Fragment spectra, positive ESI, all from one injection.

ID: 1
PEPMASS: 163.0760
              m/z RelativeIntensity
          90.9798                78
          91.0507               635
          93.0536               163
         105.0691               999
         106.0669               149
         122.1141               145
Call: Likely formula C10H10O2 ([M+H]+, ion C10H11O2+). Elutes at 21.5 min.

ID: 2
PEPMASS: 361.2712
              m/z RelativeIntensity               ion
          91.0520                91           C7H7+
          93.0647                83
         105.0688               214           C8H9+
         107.0901                89
         123.0758               146
         253.1979               180
         271.2049               999        C19H27O+
         272.2039               228
         326.2464                82
         343.2545               242
Call: Tentative composition C23H37O3+. Estimated probability 0.58. Elutes at 21.3 min.

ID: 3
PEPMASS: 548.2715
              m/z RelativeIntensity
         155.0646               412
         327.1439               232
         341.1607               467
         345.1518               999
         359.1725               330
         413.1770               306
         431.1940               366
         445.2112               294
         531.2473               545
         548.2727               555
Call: Tentative formulas, best first: C31H38N3O6+, score 0.21. Elutes at 21.7 min.

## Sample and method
Species: Bacteria (unidentified marine isolate)
Instrument: micrOTOF-Q II
Preparation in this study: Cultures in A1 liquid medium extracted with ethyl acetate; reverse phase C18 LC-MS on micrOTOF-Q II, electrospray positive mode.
Sample metadata: extract: ethyl acetate; medium: A1 liquid medium; material: bacterial culture extract; method: C18 reverse phase, ESI positive, micrOTOF-Q II; insecticidal activity class: C
Study: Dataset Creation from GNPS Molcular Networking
Keywords: Marine, Bacteria
